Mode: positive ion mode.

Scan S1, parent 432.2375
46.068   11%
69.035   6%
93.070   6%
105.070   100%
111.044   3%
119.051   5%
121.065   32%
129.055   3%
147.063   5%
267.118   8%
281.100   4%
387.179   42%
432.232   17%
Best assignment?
Best ion formula, uncertain: C24H34NO6+. Confidence 0.85. It comes off at 5.4 min.
Peak formulas, by exact mass: 93.070: C7H9+; 105.070: C8H9+; 121.065: C8H9O+; 387.179: C22H27O6+ loss of C2H7N

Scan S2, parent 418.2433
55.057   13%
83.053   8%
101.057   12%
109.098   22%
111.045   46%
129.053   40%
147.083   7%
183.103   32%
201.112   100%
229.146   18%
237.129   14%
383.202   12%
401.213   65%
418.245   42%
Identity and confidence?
Best ion formula, uncertain: C20H36NO8+. This scan alone may not settle the call. Confidence 0.87. It comes off at 5.3 min.
Peak formulas, by exact mass: 111.045: C6H7O2+; 183.103: C10H15O3+; 201.112: C10H17O4+; 229.146: C15H19NO+•; 418.245: C20H36NO8+ precursor

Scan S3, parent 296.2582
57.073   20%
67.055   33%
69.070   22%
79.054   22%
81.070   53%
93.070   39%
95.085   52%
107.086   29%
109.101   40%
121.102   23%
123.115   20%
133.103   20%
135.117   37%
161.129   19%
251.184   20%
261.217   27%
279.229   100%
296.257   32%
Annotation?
Ion formula C18H34NO2+; adduct and structure open. Confidence 1.00. It comes off at 5.3 min.
Peak formulas, by exact mass: 67.055: C5H7+; 69.070: C5H9+; 79.054: C6H7+; 81.070: C6H9+; 93.070: C7H9+; 95.085: C7H11+; 107.086: C8H11+ loss of C10H23NO2; 109.101: C8H13+ loss of C10H21NO2; 121.102: C9H13+ loss of C9H21NO2; 135.117: C10H15+ loss of C8H19NO2; 296.257: C18H34NO2+ precursor

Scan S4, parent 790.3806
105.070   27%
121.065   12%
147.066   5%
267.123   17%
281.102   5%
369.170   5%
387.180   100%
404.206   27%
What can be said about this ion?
Best ion formula, uncertain: C44H56NO12+. This ion alone may not settle the call. Confidence 0.69. It comes off at 5.5 min.
Peak formulas, by exact mass: 105.070: C8H9+; 121.065: C8H9O+; 147.066: C6H11O4+; 267.123: C14H19O5+; 281.102: C14H17O6+; 369.170: C22H25O5+; 387.180: C22H27O6+; 404.206: C22H30NO6+

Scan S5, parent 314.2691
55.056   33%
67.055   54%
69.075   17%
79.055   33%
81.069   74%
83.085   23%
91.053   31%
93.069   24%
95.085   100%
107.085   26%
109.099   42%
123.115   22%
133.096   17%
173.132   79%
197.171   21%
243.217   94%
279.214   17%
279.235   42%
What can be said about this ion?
Ion formula C18H36NO3+; adduct and structure open. It comes off at 5.6 min.

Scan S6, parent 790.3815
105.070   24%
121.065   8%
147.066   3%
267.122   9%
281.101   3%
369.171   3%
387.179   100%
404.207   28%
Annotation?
C44H56NO12+; most likely C22H26O6 as [2M+NH4]+. No structure assigned. This ion alone may not settle the call. Confidence 0.85. It comes off at 5.4 min.
Peak formulas, by exact mass: 105.070: C8H9+; 121.065: C8H9O+; 267.122: C14H19O5+; 387.179: C22H27O6+; 404.207: C22H30NO6+

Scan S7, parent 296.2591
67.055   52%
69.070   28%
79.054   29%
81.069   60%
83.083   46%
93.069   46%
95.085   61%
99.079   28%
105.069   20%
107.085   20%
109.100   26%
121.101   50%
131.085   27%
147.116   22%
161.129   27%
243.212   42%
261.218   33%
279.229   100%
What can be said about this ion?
Ion formula C18H34NO2+; adduct and structure open. Confidence 0.99. It comes off at 5.4 min.
Peak formulas, by exact mass: 67.055: C5H7+; 69.070: C5H9+; 79.054: C6H7+; 81.069: C6H9+; 93.069: C7H9+; 95.085: C7H11+; 105.069: C8H9+ loss of C10H25NO2; 107.085: C8H11+ loss of C10H23NO2; 109.100: C8H13+ loss of C10H21NO2; 121.101: C9H13+ loss of C9H21NO2; 131.085: C10H11+ loss of C8H23NO2; 147.116: C11H15+ loss of C7H19NO2; 243.212: C18H27+ loss of 2 H2O + NH3

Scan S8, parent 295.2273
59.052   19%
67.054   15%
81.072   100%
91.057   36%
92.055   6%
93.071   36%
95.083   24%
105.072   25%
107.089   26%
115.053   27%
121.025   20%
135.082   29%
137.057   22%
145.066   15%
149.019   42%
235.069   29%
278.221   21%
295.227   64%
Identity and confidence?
Ion formula C18H31O3+; adduct and structure open. Some main peaks are unassigned, so the spectrum may be mixed. It comes off at 5.5 min.

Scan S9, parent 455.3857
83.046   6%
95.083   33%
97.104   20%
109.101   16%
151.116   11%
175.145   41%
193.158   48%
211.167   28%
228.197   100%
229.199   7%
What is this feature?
The ion at 228.197 would be the monomer if this is a proton-bound dimer. Fragments with one fitting formula: 109.101 C8H13+. Tentative formulas, best first: C26H51N2O4+ (score 0.28, explains 52%). It comes off at 5.1 min.

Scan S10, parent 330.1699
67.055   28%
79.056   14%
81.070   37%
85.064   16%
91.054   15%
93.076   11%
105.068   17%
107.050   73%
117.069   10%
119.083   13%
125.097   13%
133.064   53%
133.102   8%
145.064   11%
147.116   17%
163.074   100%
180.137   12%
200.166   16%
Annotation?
[M+NH4]+ of C19H20O4; probably c1cc(OCC2CO2)ccc1Cc1ccc(OCC2CO2)cc1 or a near isomer. Confidence 0.76. It comes off at 5.4 min.
Peak formulas, by exact mass: 67.055: C5H7+; 81.070: C6H9+; 85.064: C5H9O+; 91.054: C7H7+; 107.050: C7H7O+; 117.069: C9H9+; 133.064: C9H9O+ loss of C10H15NO3; 133.102: C10H13+ loss of C9H11NO4; 145.064: C10H9O+ loss of C9H15NO3; 147.116: C11H15+ loss of C8H9NO4; 163.074: C10H11O2+ loss of C9H13NO2; 180.137: C11H18NO+ loss of C8H6O3
Ranked candidates for C19H20O4 [M+NH4]+: c1cc(OCC2CO2)ccc1Cc1ccc(OCC2CO2)cc1 0.42; c1ccc(OCC2CO2)c(Cc2ccccc2OCC2CO2)c1 0.04; none of these 0.54

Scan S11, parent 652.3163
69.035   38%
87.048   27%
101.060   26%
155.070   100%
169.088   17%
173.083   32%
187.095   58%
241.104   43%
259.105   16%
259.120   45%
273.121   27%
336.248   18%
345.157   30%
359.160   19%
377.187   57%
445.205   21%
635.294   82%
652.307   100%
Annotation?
Fragments with one fitting formula: 101.060 C5H9O2+, 69.035 C4H5O+. It comes off at 5.3 min.

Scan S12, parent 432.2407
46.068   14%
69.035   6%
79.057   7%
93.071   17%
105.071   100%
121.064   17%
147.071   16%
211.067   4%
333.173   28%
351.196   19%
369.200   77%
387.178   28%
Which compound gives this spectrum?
Best ion formula, uncertain: C25H30N5O2+. Confidence 0.61. It comes off at 5.2 min.
Peak formulas, by exact mass: 93.071: C7H9+; 105.071: C8H9+; 121.064: C8H9O+; 333.173: C20H21N4O+ loss of C5H9NO; 351.196: C21H25N3O2+•

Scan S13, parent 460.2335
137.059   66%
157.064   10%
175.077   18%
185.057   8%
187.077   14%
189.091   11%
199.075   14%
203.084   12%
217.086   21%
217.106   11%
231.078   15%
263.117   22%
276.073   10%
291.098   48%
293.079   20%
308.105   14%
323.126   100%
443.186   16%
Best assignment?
Ion formula C25H34NO7+; adduct and structure open. This scan alone may not settle the call. It comes off at 5.1 min.

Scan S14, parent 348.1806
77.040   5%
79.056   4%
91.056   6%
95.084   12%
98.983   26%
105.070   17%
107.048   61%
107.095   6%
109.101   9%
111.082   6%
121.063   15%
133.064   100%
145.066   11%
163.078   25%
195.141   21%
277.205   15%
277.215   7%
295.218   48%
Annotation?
C19H26NO5+; most likely C19H22O5 as [M+NH4]+. No structure assigned. Confidence 0.86. It comes off at 5.6 min.
Peak formulas, by exact mass: 105.070: C8H9+; 107.048: C7H7O+; 109.101: C8H13+; 133.064: C9H9O+; 145.066: C10H9O+
Ranked candidates: OCC(O)COc1ccc(Cc2ccc(OCC3CO3)cc2)cc1 as [M+NH4]+ 0.11; Farinosone C, CC(C=CC(=O)NC(CO)Cc1ccc(O)cc1)=CC(C)CC(=O)O as [M+H]+ 0.07; none of these 0.82

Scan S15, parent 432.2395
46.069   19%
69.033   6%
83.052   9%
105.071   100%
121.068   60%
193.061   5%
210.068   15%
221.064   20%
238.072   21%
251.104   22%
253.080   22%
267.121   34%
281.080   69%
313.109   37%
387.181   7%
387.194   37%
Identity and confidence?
Best ion formula, uncertain: C24H34NO6+. This scan alone may not settle the call. Some main peaks are unassigned, so the spectrum may be mixed. It comes off at 5.4 min.

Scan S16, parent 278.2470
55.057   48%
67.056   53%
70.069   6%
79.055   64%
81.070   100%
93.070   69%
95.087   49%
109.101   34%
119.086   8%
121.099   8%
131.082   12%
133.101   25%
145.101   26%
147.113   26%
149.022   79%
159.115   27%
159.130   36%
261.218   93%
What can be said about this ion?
Ion formula C18H32NO+; adduct and structure open. This scan alone may not settle the call. It comes off at 5.5 min.

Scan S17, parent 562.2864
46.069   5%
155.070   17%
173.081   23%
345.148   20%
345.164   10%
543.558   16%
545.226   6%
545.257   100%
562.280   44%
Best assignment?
Best ion formula, uncertain: C26H44NO12+. Confidence 0.69. It comes off at 5.2 min.
Peak formulas, by exact mass: 155.070: C8H11O3+; 173.081: C8H13O4+; 545.257: C26H41O12+ loss of NH3; 562.280: C26H44NO12+ precursor

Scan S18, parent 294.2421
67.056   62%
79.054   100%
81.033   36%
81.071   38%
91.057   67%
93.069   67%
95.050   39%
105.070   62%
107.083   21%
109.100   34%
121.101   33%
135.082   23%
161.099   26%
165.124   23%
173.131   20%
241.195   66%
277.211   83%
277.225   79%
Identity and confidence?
Ion formula C18H32NO2+; adduct and structure open. It comes off at 5.5 min.

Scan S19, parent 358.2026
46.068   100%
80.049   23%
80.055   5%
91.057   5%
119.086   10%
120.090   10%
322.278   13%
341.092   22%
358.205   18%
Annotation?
Best ion formula, uncertain: C21H28NO4+. Some main peaks are unassigned, so the spectrum may be mixed. It comes off at 5.6 min.

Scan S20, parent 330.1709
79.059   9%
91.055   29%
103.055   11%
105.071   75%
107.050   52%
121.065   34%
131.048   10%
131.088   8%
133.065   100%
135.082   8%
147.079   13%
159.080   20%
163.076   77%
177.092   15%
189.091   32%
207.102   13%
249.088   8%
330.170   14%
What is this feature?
[M+NH4]+ of C19H20O4; a weak lead is c1cc(OCC2CO2)ccc1Cc1ccc(OCC2CO2)cc1 or something close to it. Likely class: Benzene and substituted derivatives. Confidence 0.57. It comes off at 5.6 min.
Peak formulas, by exact mass: 91.055: C7H7+; 103.055: C8H7+; 105.071: C8H9+; 107.050: C7H7O+; 121.065: C8H9O+; 131.048: C9H7O+ loss of C10H17NO3; 133.065: C9H9O+ loss of C10H15NO3; 147.079: C10H11O+ loss of C9H13NO3; 159.080: C11H11O+ loss of C8H13NO3; 163.076: C10H11O2+ loss of C9H13NO2; 177.092: C11H13O2+ loss of C8H11NO2; 189.091: C12H13O2+ loss of C7H11NO2; 207.102: C12H15O3+ loss of C7H9NO; 330.170: C19H24NO4+ precursor
Ranked candidates for C19H20O4 [M+NH4]+: c1cc(OCC2CO2)ccc1Cc1ccc(OCC2CO2)cc1 0.30; c1ccc(OCC2CO2)c(Cc2ccccc2OCC2CO2)c1 0.12; c1ccc(OCC2CO2)c(Cc2ccc(OCC3CO3)cc2)c1 0.07; none of these 0.51

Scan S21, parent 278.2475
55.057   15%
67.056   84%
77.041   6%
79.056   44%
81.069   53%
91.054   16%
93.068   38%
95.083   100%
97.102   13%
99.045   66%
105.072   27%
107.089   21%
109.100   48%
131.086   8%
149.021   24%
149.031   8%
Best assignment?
Ion formula C18H32NO+; adduct and structure open. This scan alone may not settle the call. It comes off at 5.3 min.

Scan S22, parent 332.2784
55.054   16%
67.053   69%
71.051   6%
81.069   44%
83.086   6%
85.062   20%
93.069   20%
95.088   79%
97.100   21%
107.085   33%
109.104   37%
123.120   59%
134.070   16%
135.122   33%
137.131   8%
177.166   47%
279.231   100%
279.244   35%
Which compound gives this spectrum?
Best ion formula, uncertain: C18H38NO4+. This scan alone may not settle the call. It comes off at 5.3 min.

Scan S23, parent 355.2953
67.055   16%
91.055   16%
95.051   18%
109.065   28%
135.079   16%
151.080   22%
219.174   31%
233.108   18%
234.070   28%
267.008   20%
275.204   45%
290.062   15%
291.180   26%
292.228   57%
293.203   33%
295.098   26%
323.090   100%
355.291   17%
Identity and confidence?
Fragments with one fitting formula: 109.065 C7H9O+, 91.055 C7H7+, 67.055 C5H7+. Possible markers: 91.055 (benzyl or tropylium). It comes off at 5.3 min.

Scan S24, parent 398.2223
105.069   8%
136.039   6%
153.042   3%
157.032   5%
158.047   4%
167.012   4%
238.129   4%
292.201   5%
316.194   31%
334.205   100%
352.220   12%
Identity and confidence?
Precursor loses CH2O2 + H2O to 334.205. It comes off at 5.5 min.

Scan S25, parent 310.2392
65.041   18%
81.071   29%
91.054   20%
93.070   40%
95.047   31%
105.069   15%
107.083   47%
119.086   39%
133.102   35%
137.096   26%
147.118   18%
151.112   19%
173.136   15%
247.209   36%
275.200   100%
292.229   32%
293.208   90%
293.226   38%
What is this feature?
Precursor loses H2O to 292.229, H2O + NH3 to 275.200. Fragments with one fitting formula: 147.118 C11H15+, 133.102 C10H13+, 119.086 C9H11+, 93.070 C7H9+, 81.071 C6H9+. It comes off at 5.6 min.

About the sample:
Source given for the study: unidentified soil organisms
Acquired on: TripleTOF 5600
Method: positive mode, TripleTOF 5600
Material: soil
Dataset: Nitrogen deposition soil samples
